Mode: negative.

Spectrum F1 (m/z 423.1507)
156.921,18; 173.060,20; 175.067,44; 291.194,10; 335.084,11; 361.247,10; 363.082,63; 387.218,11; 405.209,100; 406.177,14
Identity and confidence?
Composition C17H27O12-; not identified further. A better scan would help confirm this. Much of the strong signal is not assigned to this ion. Elutes at 33.4 min. CE 35.

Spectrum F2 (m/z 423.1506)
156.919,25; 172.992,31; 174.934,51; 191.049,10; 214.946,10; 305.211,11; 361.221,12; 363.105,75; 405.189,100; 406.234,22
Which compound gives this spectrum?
Composition C17H27O12-; not identified further. A better scan would help confirm this. Much of the strong signal is not assigned to this ion. Elutes at 33.4 min. CE 35.

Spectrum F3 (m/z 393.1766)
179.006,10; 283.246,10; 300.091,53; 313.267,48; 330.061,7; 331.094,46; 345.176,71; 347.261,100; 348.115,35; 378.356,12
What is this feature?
Composition C17H29O10-; not identified further. A better scan would help confirm this. Much of the strong signal is not assigned to this ion. Elutes at 33.8 min. CE 35.

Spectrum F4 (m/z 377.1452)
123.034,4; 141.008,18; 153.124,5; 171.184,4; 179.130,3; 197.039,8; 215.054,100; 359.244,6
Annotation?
Composition C16H25O10-; not identified further. A better scan would help confirm this. Elutes at 33.8 min. CE 35.

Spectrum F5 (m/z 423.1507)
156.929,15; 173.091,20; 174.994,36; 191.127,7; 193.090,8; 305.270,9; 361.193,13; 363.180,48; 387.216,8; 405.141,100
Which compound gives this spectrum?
Composition C17H27O12-; not identified further. A better scan would help confirm this. Much of the strong signal is not assigned to this ion. Elutes at 33.7 min. CE 35.

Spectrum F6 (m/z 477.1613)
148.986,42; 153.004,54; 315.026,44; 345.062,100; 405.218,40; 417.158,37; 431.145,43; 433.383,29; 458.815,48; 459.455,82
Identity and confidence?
Composition C20H29O13-; not identified further. This ion alone may not settle the call. Much of the strong signal is not assigned to this ion. Elutes at 34.0 min. CE 35.

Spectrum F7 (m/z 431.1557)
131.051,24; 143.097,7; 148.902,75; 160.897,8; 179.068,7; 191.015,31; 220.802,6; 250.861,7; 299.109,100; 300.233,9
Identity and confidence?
Composition C19H27O11-; not identified further. A better scan would help confirm this. Much of the strong signal is not assigned to this ion. Elutes at 33.9 min. CE 35.

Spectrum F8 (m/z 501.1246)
162.989,100 (C4H3O7-); 163.998,55; 174.999,5; 326.217,5; 337.296,8; 338.262,14; 440.091,7; 458.287,6; 484.288,26
Which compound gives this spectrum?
Likely formula C21H26O14 ([M-H]-, ion C21H25O14-). A better scan would help confirm this. (p = 0.91). Elutes at 33.4 min. CE 35.

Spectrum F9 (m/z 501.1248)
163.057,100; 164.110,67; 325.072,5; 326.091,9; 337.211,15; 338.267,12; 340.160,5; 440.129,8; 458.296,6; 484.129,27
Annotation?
Composition C21H25O14-; not identified further. A better scan would help confirm this. Much of the strong signal is not assigned to this ion. Elutes at 33.4 min. CE 35.

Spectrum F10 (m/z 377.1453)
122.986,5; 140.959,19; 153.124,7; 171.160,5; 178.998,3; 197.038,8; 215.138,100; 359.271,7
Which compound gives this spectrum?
Composition C16H25O10-; not identified further. A better scan would help confirm this. Much of the strong signal is not assigned to this ion. Elutes at 33.8 min. CE 35.

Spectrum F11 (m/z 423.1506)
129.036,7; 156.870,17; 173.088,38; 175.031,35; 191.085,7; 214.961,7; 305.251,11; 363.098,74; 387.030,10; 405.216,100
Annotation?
Composition C17H27O12-; not identified further. A better scan would help confirm this. Much of the strong signal is not assigned to this ion. Elutes at 33.8 min. CE 35.

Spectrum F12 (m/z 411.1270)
117.886,5; 144.032,30; 161.017,8; 277.162,5; 279.146,100 (C13H19N4O3-); 292.988,11; 347.272,5; 350.210,4; 365.372,10; 366.335,4
What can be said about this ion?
[M-H]- of C15H20N6O8; best candidate, uncertain: N6-Threonylcarbamoyladenosine, CC(O)C(NC(=O)Nc1ncnc2c1ncn2C1OC(CO)C(O)C1O)C(=O)O. (p = 0.62). Elutes at 33.5 min. CE 35.
Chance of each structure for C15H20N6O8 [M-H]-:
  N6-Threonylcarbamoyladenosine, CC(O)C(NC(=O)Nc1ncnc2c1ncn2C1OC(CO)C(O)C1O)C(=O)O 62%
  something else 38%

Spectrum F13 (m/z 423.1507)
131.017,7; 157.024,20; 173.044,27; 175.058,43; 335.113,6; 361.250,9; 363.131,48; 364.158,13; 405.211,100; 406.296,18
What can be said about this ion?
Composition C17H27O12-; not identified further. A better scan would help confirm this. Much of the strong signal is not assigned to this ion. Elutes at 33.8 min. CE 35.

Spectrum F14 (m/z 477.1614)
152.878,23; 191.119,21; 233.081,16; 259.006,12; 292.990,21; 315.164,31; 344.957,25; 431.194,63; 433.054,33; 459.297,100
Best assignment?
Ion formula probably C20H29O13-. This ion alone may not settle the call. Much of the strong signal is not assigned to this ion. Elutes at 33.9 min. CE 35.

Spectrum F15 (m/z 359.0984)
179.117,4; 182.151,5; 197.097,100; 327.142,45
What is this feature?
Likely formula C15H20O10 ([M-H]-, ion C15H19O10-). A better scan would help confirm this. (p = 0.81). Elutes at 33.5 min. CE 35.
Chance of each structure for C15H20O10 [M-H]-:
  6'-Methoxypolygoacetophenoside, COc1cc(O)c(OC2OC(CO)C(O)C(O)C2O)c(O)c1C(C)=O 7%
  Glucosyringic acid, COc1cc(C(=O)O)cc(OC)c1OC1OC(CO)C(O)C(O)C1O 3%
  something else 90%

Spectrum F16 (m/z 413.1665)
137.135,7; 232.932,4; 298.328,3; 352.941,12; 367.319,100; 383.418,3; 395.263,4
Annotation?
Composition C16H29O12-; not identified further. A better scan would help confirm this. Much of the strong signal is not assigned to this ion. Elutes at 33.7 min. CE 35.

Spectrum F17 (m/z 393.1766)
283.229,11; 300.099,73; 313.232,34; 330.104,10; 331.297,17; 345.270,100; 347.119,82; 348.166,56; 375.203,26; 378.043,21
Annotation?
Composition C17H29O10-; not identified further. A better scan would help confirm this. Much of the strong signal is not assigned to this ion. Elutes at 33.7 min. CE 35.

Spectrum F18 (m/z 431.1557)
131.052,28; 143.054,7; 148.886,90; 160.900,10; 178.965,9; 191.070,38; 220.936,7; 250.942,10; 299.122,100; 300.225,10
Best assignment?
Composition C19H27O11-; not identified further. A better scan would help confirm this. Much of the strong signal is not assigned to this ion. Elutes at 34.0 min. CE 35.

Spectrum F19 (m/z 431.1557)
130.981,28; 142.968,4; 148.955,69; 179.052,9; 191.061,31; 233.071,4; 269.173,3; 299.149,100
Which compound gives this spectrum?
Composition C19H27O11-; not identified further. A better scan would help confirm this. Much of the strong signal is not assigned to this ion. Elutes at 33.9 min. CE 35.

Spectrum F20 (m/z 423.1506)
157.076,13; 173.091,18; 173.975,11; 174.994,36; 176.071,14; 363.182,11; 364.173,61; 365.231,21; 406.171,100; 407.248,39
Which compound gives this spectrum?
Composition C17H27O12-; not identified further. A better scan would help confirm this. Much of the strong signal is not assigned to this ion. Elutes at 33.6 min. CE 35.

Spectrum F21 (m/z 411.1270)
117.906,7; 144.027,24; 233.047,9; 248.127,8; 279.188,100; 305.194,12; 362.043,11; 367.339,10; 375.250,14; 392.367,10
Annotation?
Ion formula probably C15H19N6O8-. Much of the strong signal is not assigned to this ion. Elutes at 33.5 min. CE 35.

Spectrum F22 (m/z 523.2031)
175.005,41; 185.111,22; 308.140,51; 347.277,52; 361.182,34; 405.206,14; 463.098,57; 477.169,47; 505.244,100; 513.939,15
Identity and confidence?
Ion formula probably C22H35O14-. A better scan would help confirm this. Much of the strong signal is not assigned to this ion. Elutes at 33.9 min. CE 35.

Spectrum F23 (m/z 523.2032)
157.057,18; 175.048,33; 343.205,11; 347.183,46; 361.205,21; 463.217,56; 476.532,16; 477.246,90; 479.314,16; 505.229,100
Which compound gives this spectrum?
Ion formula probably C22H35O14-. A better scan would help confirm this. Much of the strong signal is not assigned to this ion. Elutes at 33.8 min. CE 35.

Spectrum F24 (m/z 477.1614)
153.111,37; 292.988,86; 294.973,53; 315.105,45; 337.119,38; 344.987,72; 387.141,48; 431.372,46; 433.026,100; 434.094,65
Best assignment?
Ion formula probably C20H29O13-. This ion alone may not settle the call. Much of the strong signal is not assigned to this ion. Elutes at 33.9 min. CE 35.

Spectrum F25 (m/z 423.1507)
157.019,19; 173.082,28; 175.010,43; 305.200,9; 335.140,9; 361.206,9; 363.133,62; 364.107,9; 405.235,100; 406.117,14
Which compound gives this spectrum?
Ion formula probably C17H27O12-. Much of the strong signal is not assigned to this ion. Elutes at 33.4 min. CE 35.

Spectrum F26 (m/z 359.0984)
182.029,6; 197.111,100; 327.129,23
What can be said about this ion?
Composition C15H19O10-; not identified further. A better scan would help confirm this. Much of the strong signal is not assigned to this ion. Elutes at 33.4 min. CE 35.

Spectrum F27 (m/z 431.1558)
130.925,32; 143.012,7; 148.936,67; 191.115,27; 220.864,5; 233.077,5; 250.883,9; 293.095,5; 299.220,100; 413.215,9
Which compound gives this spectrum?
Composition C19H27O11-; not identified further. A better scan would help confirm this. Much of the strong signal is not assigned to this ion. Elutes at 33.9 min. CE 35.

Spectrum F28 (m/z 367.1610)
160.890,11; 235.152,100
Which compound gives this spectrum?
Ion formula probably C15H27O10-. This ion alone may not settle the call. Much of the strong signal is not assigned to this ion. Elutes at 33.7 min. CE 35.

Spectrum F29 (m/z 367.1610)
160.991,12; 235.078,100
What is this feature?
Composition C15H27O10-; not identified further. A better scan would help confirm this. Much of the strong signal is not assigned to this ion. Elutes at 33.8 min. CE 35.

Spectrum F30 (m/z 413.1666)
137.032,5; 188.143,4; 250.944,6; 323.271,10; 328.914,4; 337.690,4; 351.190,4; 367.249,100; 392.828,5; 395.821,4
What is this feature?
Composition C16H29O12-; not identified further. A better scan would help confirm this. Much of the strong signal is not assigned to this ion. Elutes at 33.7 min. CE 35.

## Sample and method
Listed for the study as a whole: Petroselinum crispum, blank sample
Mass spectrometer: LTQ-FT (Thermo Fisher Scientific)
Sample metadata: tissue: shoot; organism: Petroselinum crispum; cultivar: Paramount
Dataset: LC-MS analysis of parsley
